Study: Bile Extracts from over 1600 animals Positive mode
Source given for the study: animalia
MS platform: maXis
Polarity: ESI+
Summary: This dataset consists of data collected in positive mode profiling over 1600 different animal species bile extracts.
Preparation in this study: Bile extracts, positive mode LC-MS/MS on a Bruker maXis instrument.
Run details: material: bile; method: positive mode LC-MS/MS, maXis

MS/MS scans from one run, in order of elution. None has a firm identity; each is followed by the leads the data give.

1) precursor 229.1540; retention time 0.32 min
dominant, 33-100%: m/z 114.066; 142.086 [C7H12NO2+ (loss of C4H9NO)]; 229.154 [C11H21N2O3+ precursor]
intermediate, 8-33%: m/z 118.086 [C5H12NO2+ (loss of C6H9NO)]; 143.086; 152.126; 211.144 [C11H19N2O2+ (loss of H2O)]; 227.140
minor, 0-8%: m/z 109.073; 123.089; 151.121 [C9H15N2+ (loss of C2H6O3)]; 167.115; 170.070; 183.081
Interpretation: Tentatively Tmap, CC(C(=O)N1CCCC1C(=O)[O-])[N+](C)(C)C (C11H20N2O3, [M+H]+). This scan alone may not settle the call. Confidence 0.67.
Chance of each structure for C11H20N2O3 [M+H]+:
  Tmap, CC(C(=O)N1CCCC1C(=O)[O-])[N+](C)(C)C 67%
  none of these 33%

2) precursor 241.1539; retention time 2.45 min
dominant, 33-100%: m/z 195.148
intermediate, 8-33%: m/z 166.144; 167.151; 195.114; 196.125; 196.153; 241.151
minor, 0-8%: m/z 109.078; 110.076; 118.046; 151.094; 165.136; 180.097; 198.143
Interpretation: Mass differences fit CH2O2 to 195.148, C2H2O3 to 167.151. Tentative formulas, best first: C12H21N2O3+ 0.67. If right, neutral C12H20N2O3, [M+H]+. If C12H21N2O3+: peaks explained: 195.148 C11H19N2O+, 167.151 C10H19N2+, 165.136 C10H17N2+.

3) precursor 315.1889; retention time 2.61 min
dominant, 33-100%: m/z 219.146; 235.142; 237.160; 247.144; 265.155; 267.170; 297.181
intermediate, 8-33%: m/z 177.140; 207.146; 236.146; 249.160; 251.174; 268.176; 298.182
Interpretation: Mass differences fit CH2O2 + H2O to 251.174. Tentative formulas, best first: C15H27N2O5+ 0.52. If right, neutral C15H26N2O5, [M+H]+. If C15H27N2O5+: assigned ions: 297.181 C15H25N2O4+, 267.170 C14H23N2O3+, 265.155 C14H21N2O3+, 251.174 C14H23N2O2+, 249.160 C14H21N2O2+, 247.144 C14H19N2O2+, 237.160 C13H21N2O2+, 235.142 C13H19N2O2+, 219.146 C13H19N2O+.

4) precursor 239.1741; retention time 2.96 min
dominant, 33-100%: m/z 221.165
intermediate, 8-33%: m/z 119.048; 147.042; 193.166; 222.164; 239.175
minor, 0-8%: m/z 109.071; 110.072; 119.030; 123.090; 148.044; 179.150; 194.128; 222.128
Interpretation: Likely formula C13H22N2O2 ([M+H]+, ion C13H23N2O2+).

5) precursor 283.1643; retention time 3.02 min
dominant, 33-100%: m/z 205.131 [C12H17N2O+ (loss of C2H6O3)]; 233.128 [C13H17N2O2+ (loss of CH6O2)]
intermediate, 8-33%: m/z 206.138 [C9H20NO4+ (loss of C5H3N)]; 251.141
minor, 0-8%: m/z 149.072; 150.044; 207.114; 215.117 [C13H15N2O+ (loss of CH8O3)]; 223.146; 234.122; 252.145; 256.116; 265.166; 283.164 [C14H23N2O4+ precursor]
Interpretation: Best ion formula, uncertain: C14H23N2O4+. Confidence 0.56.

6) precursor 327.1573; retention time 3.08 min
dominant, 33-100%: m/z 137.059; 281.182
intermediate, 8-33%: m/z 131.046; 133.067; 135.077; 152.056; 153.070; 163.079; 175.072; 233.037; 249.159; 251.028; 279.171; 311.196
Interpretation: The ion is C20H23O4+. Much of the strong signal is not assigned to this ion.

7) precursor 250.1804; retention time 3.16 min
dominant, 33-100%: m/z 232.168 [C15H22NO+ (loss of H2O)]; 250.180 [C15H24NO2+ precursor]
intermediate, 8-33%: m/z 121.086; 204.173 [C14H22N+ (loss of CH2O2)]; 233.172
minor, 0-8%: m/z 119.063; 120.078; 134.099; 135.102; 147.101; 148.122; 176.139; 188.145; 234.170
Interpretation: Best ion formula, uncertain: C15H24NO2+. This scan alone may not settle the call. Confidence 0.89.

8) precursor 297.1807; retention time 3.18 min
dominant, 33-100%: m/z 177.138 [C11H17N2+ (loss of C4H8O4)]; 205.134 [C12H17N2O+ (loss of C3H8O3)]; 247.144 [C14H19N2O2+ (loss of CH6O2)]; 279.169 [C15H23N2O3+ (loss of H2O)]; 297.180 [C15H25N2O4+ precursor]
intermediate, 8-33%: m/z 178.141; 206.138; 207.151; 219.149 [C13H19N2O+ (loss of C2H6O3)]; 237.160 [C13H21N2O2+ (loss of C2H4O2)]; 248.150; 249.165; 279.120; 281.180
Interpretation: Likely formula C15H24N2O4 ([M+H]+, ion C15H25N2O4+). Confidence 0.76.

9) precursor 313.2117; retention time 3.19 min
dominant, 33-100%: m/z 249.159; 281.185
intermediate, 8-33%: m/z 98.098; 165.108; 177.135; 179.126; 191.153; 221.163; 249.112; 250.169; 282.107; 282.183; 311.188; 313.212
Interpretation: Mass differences fit CH4O to 281.185. Tentative formulas, best first: C16H29N2O4+ 0.32.

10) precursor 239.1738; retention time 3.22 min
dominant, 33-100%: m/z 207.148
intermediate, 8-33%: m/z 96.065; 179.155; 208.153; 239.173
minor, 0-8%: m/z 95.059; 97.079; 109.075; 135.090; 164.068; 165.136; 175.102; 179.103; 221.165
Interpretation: Mass differences fit CH4O to 207.148. Tentative formulas, best first: C13H23N2O2+ 0.80. If right, neutral C13H22N2O2, [M+H]+. If C13H23N2O2+: fragment formulas: 221.165 C13H21N2O+, 207.148 C12H19N2O+, 109.075 C6H9N2+, 95.059 C5H7N2+.

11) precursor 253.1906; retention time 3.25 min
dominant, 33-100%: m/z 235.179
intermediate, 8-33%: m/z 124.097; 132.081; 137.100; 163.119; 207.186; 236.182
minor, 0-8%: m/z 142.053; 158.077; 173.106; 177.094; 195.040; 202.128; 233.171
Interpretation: Mass differences fit H2O to 235.179, CH2O2 to 207.186.

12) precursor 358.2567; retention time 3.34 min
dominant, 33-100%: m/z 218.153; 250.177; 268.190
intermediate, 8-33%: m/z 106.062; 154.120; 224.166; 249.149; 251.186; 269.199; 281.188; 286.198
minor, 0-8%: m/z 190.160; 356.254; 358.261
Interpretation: Tentative formulas, best first: C19H36NO5+ 0.38.

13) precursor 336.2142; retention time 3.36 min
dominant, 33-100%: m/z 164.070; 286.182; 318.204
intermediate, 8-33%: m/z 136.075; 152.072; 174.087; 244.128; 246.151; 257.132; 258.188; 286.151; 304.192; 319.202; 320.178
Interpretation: Mass differences fit H2O to 318.204.

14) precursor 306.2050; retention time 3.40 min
dominant, 33-100%: m/z 270.185 [C18H24NO+ (loss of 2 H2O)]; 288.194 [C18H26NO2+ (loss of H2O)]; 306.204 [C18H28NO3+ precursor]
intermediate, 8-33%: m/z 158.097 [C11H12N+ (loss of C7H16O3)]; 242.191; 289.193
minor, 0-8%: m/z 124.066; 146.098; 157.094; 159.068; 160.107; 214.153; 243.204; 271.179
Interpretation: Likely formula C18H27NO3 ([M+H]+, ion C18H28NO3+). Confidence 0.80.

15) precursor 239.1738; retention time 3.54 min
dominant, 33-100%: m/z 95.060 [C5H7N2+ (loss of C8H16O2)]; 207.147 [C12H19N2O+ (loss of CH4O)]
intermediate, 8-33%: m/z 179.152 [C11H19N2+ (loss of C2H4O2)]; 208.149; 239.174 [C13H23N2O2+ precursor]
minor, 0-8%: m/z 96.064; 109.075 [C6H9N2+ (loss of C7H14O2)]; 179.115; 180.155; 189.139; 204.132; 205.130; 207.092; 221.158
Interpretation: Likely formula C13H22N2O2 ([M+H]+, ion C13H23N2O2+). Confidence 0.70.

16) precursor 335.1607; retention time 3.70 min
dominant, 33-100%: m/z 257.128 [C15H17N2O2+ (loss of C2H6O3)]
intermediate, 8-33%: m/z 214.119; 226.074; 229.096 [C13H13N2O2+ (loss of C4H10O3)]; 229.135; 241.094 [C14H13N2O2+ (loss of C3H10O3)]; 258.130; 285.122 [C16H17N2O3+ (loss of CH6O2)]; 303.130 [C16H19N2O4+ (loss of CH4O)]
minor, 0-8%: m/z 212.093; 240.093; 255.113 [C15H15N2O2+ (loss of C2H8O3)]; 283.108 [C16H15N2O3+ (loss of CH8O2)]; 304.191
Interpretation: Likely formula C17H22N2O5 ([M+H]+, ion C17H23N2O5+). Confidence 0.72.

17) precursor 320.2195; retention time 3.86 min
dominant, 33-100%: m/z 270.184 [C18H24NO+ (loss of CH6O2)]; 288.194 [C18H26NO2+ (loss of CH4O)]; 302.211 [C19H28NO2+ (loss of H2O)]; 320.218 [C19H30NO3+ precursor]
intermediate, 8-33%: m/z 146.094 [C10H12N+ (loss of C9H18O3)]; 148.071; 162.091 [C10H12NO+ (loss of C9H18O2)]; 271.192; 303.209
minor, 0-8%: m/z 130.067; 173.123; 286.161; 300.191; 318.208
Interpretation: Best ion formula, uncertain: C19H30NO3+. Confidence 0.84.
Chance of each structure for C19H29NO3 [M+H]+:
  Dihydrotetrabenazine, COc1cc2c(cc1OC)C1CC(O)C(CC(C)C)CN1CC2 11%
  Penicolinate E, COC(=O)c1ccc(CCCCCCCCCCC(C)=O)cn1 5%
  none of these 84%

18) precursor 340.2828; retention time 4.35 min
dominant, 33-100%: m/z 128.143 [C8H18N+]; 340.285 [C20H38NO3+ precursor]
intermediate, 8-33%: m/z 108.083; 129.141; 133.100 [C10H13+]; 154.162; 157.093; 175.143; 177.059; 186.163; 203.186; 291.192; 303.207; 338.263
Interpretation: Best ion formula, uncertain: C20H38NO3+. Confidence 0.52.

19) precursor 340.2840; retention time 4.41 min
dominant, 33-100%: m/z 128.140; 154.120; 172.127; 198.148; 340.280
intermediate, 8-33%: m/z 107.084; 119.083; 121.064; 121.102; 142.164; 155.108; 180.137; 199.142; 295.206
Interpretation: Best ion formula, uncertain: C20H38NO3+.

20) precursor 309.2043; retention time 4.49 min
dominant, 33-100%: m/z 275.218; 307.244
intermediate, 8-33%: m/z 105.068 [C8H9+]; 119.084 [C9H11+ (loss of C9H18O4)]; 123.080 [C8H11O+ (loss of C10H18O3)]; 131.083 [C10H11+ (loss of C8H18O4)]; 133.101 [C10H13+ (loss of C8H16O4)]; 137.095 [C9H13O+ (loss of C9H16O3)]; 161.095 [C11H13O+ (loss of C7H16O3)]; 165.090 [C10H13O2+ (loss of C8H16O2)]; 245.190 [C17H25O+ (loss of CH2O2 + H2O)]; 263.198 [C17H27O2+ (loss of CH2O2)]; 273.179; 306.245
Interpretation: Best ion formula, uncertain: C18H29O4+. Confidence 0.79.

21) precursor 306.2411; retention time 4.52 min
dominant, 33-100%: m/z 274.216 [C18H28NO+ (loss of CH4O)]; 306.240 [C19H32NO2+ precursor]
intermediate, 8-33%: m/z 246.221 [C17H28N+ (loss of C2H4O2)]; 275.218
minor, 0-8%: m/z 95.084; 105.066; 107.074; 120.080 [C8H10N+ (loss of C11H22O2)]; 133.092; 148.080; 163.132; 164.135; 176.143 [C12H18N+ (loss of C7H14O2)]; 291.194
Interpretation: The ion is C19H32NO2+. This scan alone may not settle the call. Confidence 0.98.

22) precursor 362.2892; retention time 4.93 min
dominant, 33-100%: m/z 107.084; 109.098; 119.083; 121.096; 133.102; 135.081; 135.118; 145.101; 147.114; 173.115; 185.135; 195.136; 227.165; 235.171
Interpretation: Best ion formula, uncertain: C19H40NO5+. This scan alone may not settle the call. Much of the strong signal is not assigned to this ion.

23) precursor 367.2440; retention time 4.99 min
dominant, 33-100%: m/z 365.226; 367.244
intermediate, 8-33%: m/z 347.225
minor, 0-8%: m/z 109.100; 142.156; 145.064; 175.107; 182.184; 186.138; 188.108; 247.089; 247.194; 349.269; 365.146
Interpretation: The ion is C19H36NaO5+. This ion alone may not settle the call.

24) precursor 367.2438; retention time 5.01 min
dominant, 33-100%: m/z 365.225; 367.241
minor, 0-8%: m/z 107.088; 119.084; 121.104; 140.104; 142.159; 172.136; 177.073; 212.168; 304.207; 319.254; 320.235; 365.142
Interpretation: The ion is C19H36NaO5+. This ion alone may not settle the call.

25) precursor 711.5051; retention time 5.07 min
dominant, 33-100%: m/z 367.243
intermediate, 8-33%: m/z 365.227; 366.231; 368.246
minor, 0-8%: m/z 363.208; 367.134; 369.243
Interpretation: Best ion formula, uncertain: C38H72NaO10+. This ion alone may not settle the call. Confidence 0.63.

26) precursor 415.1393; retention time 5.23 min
dominant, 33-100%: m/z 137.058 [C8H9O2+]; 147.047; 175.039 [C10H7O3+]; 207.066; 308.066; 323.088 [C19H15O5+ (loss of C3H8O3)]; 340.092; 351.078
intermediate, 8-33%: m/z 103.050; 167.068 [C9H11O3+]; 219.065 [C12H11O4+ (loss of C10H12O4)]; 263.067 [C17H11O3+ (loss of C5H12O5)]; 309.070; 341.096
Interpretation: Likely formula C22H22O8 ([M+H]+, ion C22H23O8+). Confidence 0.88.
Chance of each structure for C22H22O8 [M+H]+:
  COC(=O)C=Cc1ccc(OC(=Cc2ccc(O)c(OC)c2)C(=O)OC)c(OC)c1 38%
  COC(=O)C=Cc1ccc(OC(=Cc2ccc(O)cc2OC)C(=O)OC)cc1OC 7%
  COC(=O)C=Cc1cc(OC)c2c(c1)C(C(=O)OC)C(c1ccc(O)c(OC)c1)O2 5%
  none of these 50%

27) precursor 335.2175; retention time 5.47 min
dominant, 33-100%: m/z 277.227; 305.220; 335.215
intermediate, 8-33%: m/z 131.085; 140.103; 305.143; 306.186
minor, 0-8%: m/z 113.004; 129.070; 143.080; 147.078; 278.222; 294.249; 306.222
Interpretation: Low-mass fragments fit 131.085 C10H11+, 129.070 C10H9+.

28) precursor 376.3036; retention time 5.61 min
dominant, 33-100%: m/z 109.100 [C8H13+]; 135.114; 149.131 [C11H17+]; 161.130; 173.117 [C9H17O3+]; 177.127 [C12H17O+ (loss of C8H25NO4)]; 215.178; 277.212 [C18H29O2+ (loss of C2H13NO3)]; 357.277
intermediate, 8-33%: m/z 121.101 [C9H13+]; 125.093; 147.115 [C11H15+]; 155.108; 201.165
Interpretation: Likely formula C20H38O5 ([M+NH4]+, ion C20H42NO5+). Confidence 0.84.

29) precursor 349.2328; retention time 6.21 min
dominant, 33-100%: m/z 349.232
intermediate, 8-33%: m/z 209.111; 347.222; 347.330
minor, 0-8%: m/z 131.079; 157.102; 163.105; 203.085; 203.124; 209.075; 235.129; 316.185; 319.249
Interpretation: Low-mass fragments fit 163.105 C6H15N2O3+, 131.079 C5H11N2O2+.
